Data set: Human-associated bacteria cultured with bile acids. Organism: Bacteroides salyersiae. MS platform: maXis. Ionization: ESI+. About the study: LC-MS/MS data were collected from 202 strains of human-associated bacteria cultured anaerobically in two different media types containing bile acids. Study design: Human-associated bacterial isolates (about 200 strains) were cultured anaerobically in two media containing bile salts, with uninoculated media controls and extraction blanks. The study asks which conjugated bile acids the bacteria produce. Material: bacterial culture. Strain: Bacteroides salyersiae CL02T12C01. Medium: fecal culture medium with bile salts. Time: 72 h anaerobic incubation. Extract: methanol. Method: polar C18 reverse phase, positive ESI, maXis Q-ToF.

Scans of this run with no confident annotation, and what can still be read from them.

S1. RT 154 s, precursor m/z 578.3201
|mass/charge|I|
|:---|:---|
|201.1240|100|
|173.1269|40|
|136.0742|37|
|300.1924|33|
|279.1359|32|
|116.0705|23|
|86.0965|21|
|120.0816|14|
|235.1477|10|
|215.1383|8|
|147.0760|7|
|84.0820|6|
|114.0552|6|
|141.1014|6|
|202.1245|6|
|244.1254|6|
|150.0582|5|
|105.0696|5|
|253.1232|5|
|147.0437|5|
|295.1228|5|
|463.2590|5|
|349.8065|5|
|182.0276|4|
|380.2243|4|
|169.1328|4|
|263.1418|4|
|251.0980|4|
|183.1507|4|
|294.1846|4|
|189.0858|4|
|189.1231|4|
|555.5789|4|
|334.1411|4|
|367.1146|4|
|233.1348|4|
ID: C28H44N5O8+; most likely C28H43N5O8 as [M+H]+. No structure assigned. Likely class: Carboxylic acids and derivatives.
Assigned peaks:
300.1924: C14H26N3O4+
295.1228: C21H15N2+
294.1846: C20H24NO+
279.1359: C17H17N3O+•
253.1232: C17H17O2+
251.0980: C7H15N4O6+
244.1254: C5H18N5O6+
235.1477: C18H19+
215.1383: C10H19N2O3+
201.1240: C9H17N2O3+
189.1231: C8H17N2O3+
169.1328: C9H17N2O+
147.0760: C5H11N2O3+
147.0437: C9H7O2+
141.1014: C7H13N2O+
136.0742: C6H8N4+•
120.0816: C8H10N+
116.0705: C5H10NO2+
114.0552: C5H8NO2+
105.0696: C8H9+
86.0965: C5H12N+
Possible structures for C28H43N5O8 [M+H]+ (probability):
0.10 CC(C)CC(NC(=O)C(N)CO)C(=O)NC(C(=O)NC(Cc1ccc(O)cc1)C(=O)N1CCCC1C(=O)O)C(C)C (in silico)
0.90 something else

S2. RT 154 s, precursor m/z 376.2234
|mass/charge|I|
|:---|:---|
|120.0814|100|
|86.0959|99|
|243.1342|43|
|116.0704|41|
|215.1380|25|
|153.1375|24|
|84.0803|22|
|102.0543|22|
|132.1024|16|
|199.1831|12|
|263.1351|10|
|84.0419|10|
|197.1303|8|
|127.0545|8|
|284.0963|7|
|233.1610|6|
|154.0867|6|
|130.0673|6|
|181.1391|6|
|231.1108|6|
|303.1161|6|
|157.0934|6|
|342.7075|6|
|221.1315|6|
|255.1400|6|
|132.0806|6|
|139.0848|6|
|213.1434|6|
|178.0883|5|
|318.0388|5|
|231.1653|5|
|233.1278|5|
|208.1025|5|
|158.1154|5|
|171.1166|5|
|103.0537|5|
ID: C20H30N3O4+; most likely C20H29N3O4 as [M+H]+. No structure assigned.
Assigned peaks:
243.1342: C11H19N2O4+
233.1278: C13H17N2O2+
221.1315: C17H17+
215.1380: C10H19N2O3+
171.1166: C13H15+
154.0867: C8H12NO2+
132.1024: C6H14NO2+
132.0806: C9H10N+
127.0545: C10H7+
120.0814: C8H10N+
116.0704: C5H10NO2+
103.0537: C8H7+
102.0543: C4H8NO2+
86.0959: C5H12N+
84.0803: C5H10N+
Possible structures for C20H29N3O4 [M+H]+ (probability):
0.22 Leu-Phe-Pro, CC(C)CC(N)C(=O)NC(Cc1ccccc1)C(=O)N1CCCC1C(=O)O
0.13 Ile-Phe-Pro, CCC(C)C(N)C(=O)NC(Cc1ccccc1)C(=O)N1CCCC1C(=O)O
0.11 Phe-Leu-Pro, CC(C)CC(NC(=O)C(N)Cc1ccccc1)C(=O)N1CCCC1C(=O)O
0.04 Phe-Ile-Pro, CCC(C)C(NC(=O)C(N)Cc1ccccc1)C(=O)N1CCCC1C(=O)O
0.03 CC(C)CC(N)C(=O)NC(Cc1ccccc1)C(=O)NCC(=O)C1(C)CO1
0.47 something else

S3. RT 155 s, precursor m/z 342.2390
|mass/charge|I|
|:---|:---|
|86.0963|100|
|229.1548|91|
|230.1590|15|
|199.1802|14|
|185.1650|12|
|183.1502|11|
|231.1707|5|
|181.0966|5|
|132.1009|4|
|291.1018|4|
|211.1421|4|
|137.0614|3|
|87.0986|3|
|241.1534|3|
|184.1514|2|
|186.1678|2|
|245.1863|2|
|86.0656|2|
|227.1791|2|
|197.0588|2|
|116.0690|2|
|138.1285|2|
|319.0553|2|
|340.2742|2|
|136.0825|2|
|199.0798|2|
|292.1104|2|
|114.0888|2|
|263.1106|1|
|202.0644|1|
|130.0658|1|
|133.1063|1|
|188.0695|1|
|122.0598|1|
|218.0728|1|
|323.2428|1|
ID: Likely diprotin A, CCC(C)C(N)C(=O)N1CCCC1C(=O)NC(C(=O)O)C(C)CC or a close isomer (C17H31N3O4, [M+H]+). Likely class: Carboxylic acids and derivatives.
Assigned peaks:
231.1707: C11H23N2O3+
229.1548: C11H21N2O3+
199.1802: C11H23N2O+
185.1650: C10H21N2O+
183.1502: C10H19N2O+
181.0966: C9H13N2O2+
132.1009: C6H14NO2+
86.0963: C5H12N+
Possible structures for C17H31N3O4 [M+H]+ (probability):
0.31 diprotin A, CCC(C)C(N)C(=O)N1CCCC1C(=O)NC(C(=O)O)C(C)CC
0.06 Leu-Pro-Ile, CCC(C)C(NC(=O)C1CCCN1C(=O)C(N)CC(C)C)C(=O)O
0.04 Ile-Pro-Leu, CCC(C)C(N)C(=O)N1CCCC1C(=O)NC(CC(C)C)C(=O)O
0.03 Leu-Pro-Leu, CC(C)CC(N)C(=O)N1CCCC1C(=O)NC(CC(C)C)C(=O)O
0.56 something else

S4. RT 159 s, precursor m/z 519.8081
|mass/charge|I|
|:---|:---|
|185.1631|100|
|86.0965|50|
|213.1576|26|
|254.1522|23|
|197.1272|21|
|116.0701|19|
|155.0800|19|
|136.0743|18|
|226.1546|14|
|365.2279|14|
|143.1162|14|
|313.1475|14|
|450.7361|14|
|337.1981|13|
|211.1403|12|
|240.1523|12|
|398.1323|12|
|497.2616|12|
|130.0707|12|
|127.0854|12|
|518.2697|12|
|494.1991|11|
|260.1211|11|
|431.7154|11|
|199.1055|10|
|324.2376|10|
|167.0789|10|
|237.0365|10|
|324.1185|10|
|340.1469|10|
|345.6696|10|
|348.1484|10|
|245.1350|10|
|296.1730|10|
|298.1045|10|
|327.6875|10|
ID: Fragments with one fitting formula: 116.0701 C5H10NO2+, 86.0965 C5H12N+.

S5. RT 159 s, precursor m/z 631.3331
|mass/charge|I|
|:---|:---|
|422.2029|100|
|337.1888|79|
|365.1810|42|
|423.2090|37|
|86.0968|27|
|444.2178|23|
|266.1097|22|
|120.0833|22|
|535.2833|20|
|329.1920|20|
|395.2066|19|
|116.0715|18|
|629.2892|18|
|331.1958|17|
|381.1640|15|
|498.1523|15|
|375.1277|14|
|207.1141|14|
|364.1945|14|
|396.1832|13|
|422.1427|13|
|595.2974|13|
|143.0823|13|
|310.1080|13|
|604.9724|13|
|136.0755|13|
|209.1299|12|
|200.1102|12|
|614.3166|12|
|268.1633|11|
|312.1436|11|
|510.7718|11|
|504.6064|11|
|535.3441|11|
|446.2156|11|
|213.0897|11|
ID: Fragments with one fitting formula: 116.0715 C5H10NO2+, 86.0968 C5H12N+.

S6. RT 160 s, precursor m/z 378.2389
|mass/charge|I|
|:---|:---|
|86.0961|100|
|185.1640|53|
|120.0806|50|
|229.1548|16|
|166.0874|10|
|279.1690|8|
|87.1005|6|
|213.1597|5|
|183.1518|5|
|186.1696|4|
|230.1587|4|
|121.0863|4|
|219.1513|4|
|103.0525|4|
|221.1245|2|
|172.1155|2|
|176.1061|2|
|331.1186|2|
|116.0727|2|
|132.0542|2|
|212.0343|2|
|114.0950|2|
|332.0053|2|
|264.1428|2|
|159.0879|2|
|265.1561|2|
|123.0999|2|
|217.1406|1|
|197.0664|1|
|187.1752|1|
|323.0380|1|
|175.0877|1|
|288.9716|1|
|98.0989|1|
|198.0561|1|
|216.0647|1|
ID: Tentatively Ile-Val-Phe, CCC(C)C(N)C(=O)NC(C(=O)NC(Cc1ccccc1)C(=O)O)C(C)C or a related isomer (C20H31N3O4, [M+H]+). Likely class: Polypeptides.
Assigned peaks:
279.1690: C15H23N2O3+ (C5H9NO lost)
229.1548: C11H21N2O3+
213.1597: C11H21N2O2+
185.1640: C10H21N2O+
120.0806: C8H10N+
86.0961: C5H12N+
Possible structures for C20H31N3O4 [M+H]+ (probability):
0.12 Ile-Val-Phe, CCC(C)C(N)C(=O)NC(C(=O)NC(Cc1ccccc1)C(=O)O)C(C)C
0.10 Leu-Val-Phe, CC(C)CC(N)C(=O)NC(C(=O)NC(Cc1ccccc1)C(=O)O)C(C)C
0.07 Val-Leu-Phe, CC(C)CC(NC(=O)C(N)C(C)C)C(=O)NC(Cc1ccccc1)C(=O)O
0.06 Val-Ile-Phe, CCC(C)C(NC(=O)C(N)C(C)C)C(=O)NC(Cc1ccccc1)C(=O)O
0.65 something else

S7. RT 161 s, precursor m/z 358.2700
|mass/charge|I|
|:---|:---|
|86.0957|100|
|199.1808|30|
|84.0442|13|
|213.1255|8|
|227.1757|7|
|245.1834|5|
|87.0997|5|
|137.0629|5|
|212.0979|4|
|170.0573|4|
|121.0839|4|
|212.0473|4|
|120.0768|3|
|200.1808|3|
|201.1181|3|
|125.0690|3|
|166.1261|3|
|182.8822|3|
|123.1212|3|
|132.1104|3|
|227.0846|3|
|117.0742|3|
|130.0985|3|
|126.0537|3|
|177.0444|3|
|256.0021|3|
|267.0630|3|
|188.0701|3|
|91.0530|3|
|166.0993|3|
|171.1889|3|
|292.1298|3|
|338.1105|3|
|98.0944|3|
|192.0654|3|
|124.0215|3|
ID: Tentative composition C18H36N3O4+.
Assigned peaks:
227.1757: C12H23N2O2+
199.1808: C11H23N2O+
86.0957: C5H12N+
84.0442: C4H6NO+
Possible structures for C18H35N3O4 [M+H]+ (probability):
0.30 Leu-leu-leu, CC(C)CC(N)C(=O)NC(CC(C)C)C(=O)NC(CC(C)C)C(=O)O
0.05 Ile-Ile-Ile, CCC(C)C(N)C(=O)NC(C(=O)NC(C(=O)O)C(C)CC)C(C)CC
0.65 something else

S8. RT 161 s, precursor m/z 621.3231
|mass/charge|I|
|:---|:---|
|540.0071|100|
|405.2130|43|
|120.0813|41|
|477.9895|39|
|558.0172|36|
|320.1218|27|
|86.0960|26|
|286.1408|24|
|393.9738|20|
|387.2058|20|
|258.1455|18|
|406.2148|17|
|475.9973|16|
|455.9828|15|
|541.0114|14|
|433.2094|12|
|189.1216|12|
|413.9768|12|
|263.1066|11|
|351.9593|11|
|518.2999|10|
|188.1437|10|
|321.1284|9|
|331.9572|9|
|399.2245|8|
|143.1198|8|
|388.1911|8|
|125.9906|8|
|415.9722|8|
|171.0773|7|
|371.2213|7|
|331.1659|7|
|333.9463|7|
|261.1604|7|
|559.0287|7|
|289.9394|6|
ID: C29H45N6O9+; most likely C29H44N6O9 as [M+H]+. No structure assigned.
Assigned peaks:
518.2999: C26H40N5O6+
399.2245: C18H31N4O6+
387.2058: C22H29NO5+•
371.2213: C23H31O4+
263.1066: C18H15O2+
261.1604: C15H21N2O2+
258.1455: C11H20N3O4+
188.1437: C13H18N+
171.0773: C7H11N2O3+
120.0813: C8H10N+
86.0960: C5H12N+

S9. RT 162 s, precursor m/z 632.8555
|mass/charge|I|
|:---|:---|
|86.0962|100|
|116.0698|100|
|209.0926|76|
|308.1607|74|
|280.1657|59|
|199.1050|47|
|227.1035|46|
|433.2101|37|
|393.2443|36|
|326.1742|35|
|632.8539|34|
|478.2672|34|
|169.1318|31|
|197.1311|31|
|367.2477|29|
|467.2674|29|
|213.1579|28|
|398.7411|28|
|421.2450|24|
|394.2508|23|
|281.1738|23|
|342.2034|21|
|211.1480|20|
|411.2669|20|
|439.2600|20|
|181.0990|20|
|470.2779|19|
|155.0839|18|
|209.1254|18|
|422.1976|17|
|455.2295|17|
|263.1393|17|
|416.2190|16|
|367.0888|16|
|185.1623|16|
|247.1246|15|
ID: Fragments with one fitting formula: 116.0698 C5H10NO2+, 86.0962 C5H12N+.

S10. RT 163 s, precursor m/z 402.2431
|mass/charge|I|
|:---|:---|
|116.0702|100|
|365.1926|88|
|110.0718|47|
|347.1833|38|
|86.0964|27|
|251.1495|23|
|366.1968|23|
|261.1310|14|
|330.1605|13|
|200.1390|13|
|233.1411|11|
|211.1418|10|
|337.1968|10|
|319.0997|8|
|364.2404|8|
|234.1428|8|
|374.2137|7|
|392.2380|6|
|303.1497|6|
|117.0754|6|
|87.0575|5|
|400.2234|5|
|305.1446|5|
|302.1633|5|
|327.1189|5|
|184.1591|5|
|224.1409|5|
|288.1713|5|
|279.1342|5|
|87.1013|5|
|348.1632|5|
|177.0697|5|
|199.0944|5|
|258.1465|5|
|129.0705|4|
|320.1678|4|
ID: Tentative composition C19H36N3O4S+. A better scan would help confirm this.
Assigned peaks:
330.1605: C15H26N2O4S+•
320.1678: C18H26NO2S+ (CH10N2O2 lost)
288.1713: C16H22N3O2+
261.1310: C16H21OS+
200.1390: C9H18N3O2+
129.0705: C10H9+
116.0702: C5H10NO2+
110.0718: C5H8N3+
86.0964: C5H12N+
Possible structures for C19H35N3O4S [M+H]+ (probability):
0.29 N-Acetylleucyl-leucyl-methioninal, CSCCC(C=O)NC(=O)C(CC(C)C)NC(=O)C(CC(C)C)NC(C)=O
0.71 something else

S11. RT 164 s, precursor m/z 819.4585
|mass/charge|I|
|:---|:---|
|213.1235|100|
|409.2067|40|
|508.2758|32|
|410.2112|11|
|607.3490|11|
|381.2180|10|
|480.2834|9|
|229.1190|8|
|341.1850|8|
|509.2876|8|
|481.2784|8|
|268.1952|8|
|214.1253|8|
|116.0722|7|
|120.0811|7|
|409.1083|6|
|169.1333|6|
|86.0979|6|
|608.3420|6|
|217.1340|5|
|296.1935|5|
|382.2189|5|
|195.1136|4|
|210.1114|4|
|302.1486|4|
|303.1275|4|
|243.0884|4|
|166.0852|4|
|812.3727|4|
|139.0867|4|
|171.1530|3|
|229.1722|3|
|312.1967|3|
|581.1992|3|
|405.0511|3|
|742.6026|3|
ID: Tentative composition C39H63N8O11+.
Assigned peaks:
296.1935: C10H26N5O5+
217.1340: C13H17N2O+
213.1235: C10H17N2O3+
195.1136: C10H15N2O2+
169.1333: C9H17N2O+
120.0811: C8H10N+

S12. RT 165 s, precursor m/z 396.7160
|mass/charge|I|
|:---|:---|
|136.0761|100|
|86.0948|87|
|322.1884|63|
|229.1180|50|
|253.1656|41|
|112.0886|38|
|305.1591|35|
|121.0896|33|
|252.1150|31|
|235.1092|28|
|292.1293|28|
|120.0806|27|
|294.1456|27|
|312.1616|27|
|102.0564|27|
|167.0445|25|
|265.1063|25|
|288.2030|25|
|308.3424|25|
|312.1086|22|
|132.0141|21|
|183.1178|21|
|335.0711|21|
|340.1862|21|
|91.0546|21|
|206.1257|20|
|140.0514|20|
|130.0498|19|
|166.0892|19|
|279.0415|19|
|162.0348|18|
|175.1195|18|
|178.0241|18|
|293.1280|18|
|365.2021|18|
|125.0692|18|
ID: Fragments with one fitting formula: 136.0761 C8H10NO+, 130.0498 C5H8NO3+, 120.0806 C8H10N+, 91.0546 C7H7+.

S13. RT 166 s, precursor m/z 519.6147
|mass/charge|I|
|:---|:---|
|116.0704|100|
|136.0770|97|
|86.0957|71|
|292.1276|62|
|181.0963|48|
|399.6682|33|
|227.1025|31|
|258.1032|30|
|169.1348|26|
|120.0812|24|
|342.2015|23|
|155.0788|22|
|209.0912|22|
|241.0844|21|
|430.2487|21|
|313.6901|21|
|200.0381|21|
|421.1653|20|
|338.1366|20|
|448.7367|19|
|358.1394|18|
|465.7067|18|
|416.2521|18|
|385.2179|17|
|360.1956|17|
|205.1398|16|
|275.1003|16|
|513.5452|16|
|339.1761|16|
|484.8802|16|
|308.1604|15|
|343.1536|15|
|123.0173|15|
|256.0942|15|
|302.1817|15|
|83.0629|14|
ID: Fragments with one fitting formula: 120.0812 C8H10N+, 116.0704 C5H10NO2+, 86.0957 C5H12N+.

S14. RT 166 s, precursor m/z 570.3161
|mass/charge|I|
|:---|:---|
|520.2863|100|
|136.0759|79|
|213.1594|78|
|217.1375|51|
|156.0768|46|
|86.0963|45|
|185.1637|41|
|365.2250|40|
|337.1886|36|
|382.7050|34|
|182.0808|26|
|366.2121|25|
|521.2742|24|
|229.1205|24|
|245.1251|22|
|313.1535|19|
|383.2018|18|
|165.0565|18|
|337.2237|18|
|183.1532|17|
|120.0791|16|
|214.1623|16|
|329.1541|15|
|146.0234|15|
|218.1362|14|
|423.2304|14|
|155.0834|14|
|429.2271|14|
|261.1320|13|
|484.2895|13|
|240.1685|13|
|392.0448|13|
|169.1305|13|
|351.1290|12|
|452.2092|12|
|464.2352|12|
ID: Fragments with one fitting formula: 136.0759 C8H10NO+, 86.0963 C5H12N+.

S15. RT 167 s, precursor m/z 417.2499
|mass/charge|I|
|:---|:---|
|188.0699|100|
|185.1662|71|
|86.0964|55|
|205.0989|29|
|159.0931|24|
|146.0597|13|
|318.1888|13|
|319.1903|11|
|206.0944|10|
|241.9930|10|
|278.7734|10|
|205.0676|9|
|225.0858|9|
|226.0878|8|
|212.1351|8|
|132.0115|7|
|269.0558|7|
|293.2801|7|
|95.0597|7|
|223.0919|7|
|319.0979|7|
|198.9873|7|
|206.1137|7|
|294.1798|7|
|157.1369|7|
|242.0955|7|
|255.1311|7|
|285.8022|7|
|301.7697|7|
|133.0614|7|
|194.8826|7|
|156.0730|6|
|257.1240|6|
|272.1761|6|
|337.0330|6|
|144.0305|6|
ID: C22H33N4O4+; most likely C22H32N4O4 as [M+H]+. No structure assigned.
Assigned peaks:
294.1798: C15H24N3O3+
272.1761: C16H22N3O+
257.1240: C10H17N4O4+
225.0858: C10H13N2O4+
206.1137: C7H16N3O4+
206.0944: C12H14O3+•
188.0699: C11H10NO2+
146.0597: C9H8NO+
133.0614: C4H9N2O3+
95.0597: C5H7N2+
86.0964: C5H12N+
Possible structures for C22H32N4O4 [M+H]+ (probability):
0.21 CC(C)CC(N)C(=O)NC(C(=O)NC(Cc1c[nH]c2ccccc12)C(=O)O)C(C)C
0.14 CC(C)CC(NC(=O)C(N)C(C)C)C(=O)NC(Cc1c[nH]c2ccccc12)C(=O)O
0.12 CCC(C)C(N)C(=O)NC(C(=O)NC(Cc1c[nH]c2ccccc12)C(=O)O)C(C)C
0.12 CCC(C)C(NC(=O)C(N)C(C)C)C(=O)NC(Cc1c[nH]c2ccccc12)C(=O)O
0.41 something else
